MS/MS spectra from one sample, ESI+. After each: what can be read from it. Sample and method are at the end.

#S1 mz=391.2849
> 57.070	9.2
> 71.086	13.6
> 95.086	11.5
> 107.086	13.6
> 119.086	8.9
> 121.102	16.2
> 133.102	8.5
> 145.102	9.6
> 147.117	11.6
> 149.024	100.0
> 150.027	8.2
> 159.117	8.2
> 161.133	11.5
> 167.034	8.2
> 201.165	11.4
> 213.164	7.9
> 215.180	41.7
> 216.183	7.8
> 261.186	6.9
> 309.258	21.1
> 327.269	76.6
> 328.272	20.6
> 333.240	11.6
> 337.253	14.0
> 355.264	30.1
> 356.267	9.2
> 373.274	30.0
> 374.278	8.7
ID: C24H39O4+; most likely C24H38O4 as [M+H]+. No structure assigned. Estimated probability 0.82. Elutes at 4.4 min.
Candidates for C24H38O4 [M+H]+, with the chance of each: 12alpha-hydroxy-3-oxo-5beta-cholan-24-oate, CC(CCC(=O)O)C1CCC2C3CCC4CC(=O)CCC4(C)C3CC(O)C12C, p=7%; 3beta-Hydroxy-11-oxo-5beta-cholan-24-oic Acid, CC(CCC(=O)O)C1CCC2C3CCC4CC(O)CCC4(C)C3C(=O)CC12C, p=4%; CCCC(C)C1C(=O)C(O)C2C3CCC4CCCCC4(C(=O)O)C3CCC12C, p=4%; Cc1cc(CCCCC(C)(C)C(=O)O)c(CCCCC(C)(C)C(=O)O)cc1C, p=4%; CC(CCC(=O)O)C1CCC2C3CCC4CCCCC4(C)C3C(=O)C(O)C12C, p=3%; something else, p=78%
Fragment ions: 57.070 C4H9+; 71.086 C5H11+; 95.086 C7H11+; 107.086 C8H11+; 119.086 C9H11+; 121.102 C9H13+; 133.102 C10H13+; 145.102 C11H13+; 147.117 C11H15+; 149.024 C8H5O3+; 159.117 C12H15+; 161.133 C12H17+; 167.034 C8H7O4+; 201.165 C15H21+; 213.164 C16H21+; 215.180 C16H23+; 261.186 C17H25O2+; 309.258 C23H33+ loss of CH6O4; 327.269 C23H35O+ loss of CH2O2 + H2O; 337.253 C24H33O+ loss of 3 H2O; 355.264 C24H35O2+ loss of 2 H2O; 373.274 C24H37O3+ loss of H2O

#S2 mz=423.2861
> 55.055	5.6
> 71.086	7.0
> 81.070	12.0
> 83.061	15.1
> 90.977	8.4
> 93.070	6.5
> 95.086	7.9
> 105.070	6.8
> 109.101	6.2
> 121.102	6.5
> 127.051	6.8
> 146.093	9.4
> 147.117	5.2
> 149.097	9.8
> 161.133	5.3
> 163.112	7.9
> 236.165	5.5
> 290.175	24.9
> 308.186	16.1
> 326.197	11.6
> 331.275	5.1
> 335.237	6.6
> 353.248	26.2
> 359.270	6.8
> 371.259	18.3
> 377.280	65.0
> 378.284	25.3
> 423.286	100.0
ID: C23H39N2O5+; most likely C23H38N2O5 as [M+H]+. No structure assigned. Estimated probability 0.83. Elutes at 4.4 min.
Fragment ions: 55.055 C4H7+; 71.086 C5H11+; 81.070 C6H9+; 83.061 C4H7N2+; 93.070 C7H9+; 95.086 C7H11+; 105.070 C8H9+; 109.101 C8H13+; 121.102 C9H13+; 127.051 C5H7N2O2+; 147.117 C11H15+; 149.097 C10H13O+; 161.133 C12H17+; 163.112 C11H15O+; 236.165 C14H22NO2+; 290.175 C17H24NO3+; 308.186 C17H26NO4+; 326.197 C17H28NO5+ loss of C6H11N; 331.275 C21H35N2O+ loss of C2H4O4; 359.270 C22H35N2O2+ loss of CH2O2 + H2O; 377.280 C22H37N2O3+ loss of CH2O2; 423.286 C23H39N2O5+ precursor

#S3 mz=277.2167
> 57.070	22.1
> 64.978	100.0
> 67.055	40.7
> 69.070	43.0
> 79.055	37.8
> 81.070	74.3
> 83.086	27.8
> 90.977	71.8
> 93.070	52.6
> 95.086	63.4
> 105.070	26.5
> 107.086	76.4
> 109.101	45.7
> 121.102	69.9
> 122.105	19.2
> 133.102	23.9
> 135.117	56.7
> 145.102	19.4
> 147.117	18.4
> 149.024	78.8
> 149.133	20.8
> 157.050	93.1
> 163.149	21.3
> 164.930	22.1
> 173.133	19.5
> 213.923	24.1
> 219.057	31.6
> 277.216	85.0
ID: Ion formula C18H29O2+; adduct and structure open. Estimated probability 0.99. Elutes at 4.6 min.
Fragment ions: 57.070 C4H9+; 67.055 C5H7+; 69.070 C5H9+; 79.055 C6H7+; 81.070 C6H9+; 83.086 C6H11+; 93.070 C7H9+; 95.086 C7H11+; 105.070 C8H9+; 107.086 C8H11+; 109.101 C8H13+; 121.102 C9H13+; 133.102 C10H13+; 135.117 C10H15+; 145.102 C11H13+; 147.117 C11H15+; 149.133 C11H17+; 163.149 C12H19+; 173.133 C13H17+; 277.216 C18H29O2+ precursor

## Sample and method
Organism or sample type: Homo sapiens
Instrument: Q Exactive
Study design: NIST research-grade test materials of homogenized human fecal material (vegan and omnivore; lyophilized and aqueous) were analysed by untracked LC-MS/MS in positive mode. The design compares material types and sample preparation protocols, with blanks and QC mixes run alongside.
Treatment: vegan diet
Extract: methanol-water (1:1)
Material: feces
Method: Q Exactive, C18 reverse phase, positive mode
Material form: aqueous
Study: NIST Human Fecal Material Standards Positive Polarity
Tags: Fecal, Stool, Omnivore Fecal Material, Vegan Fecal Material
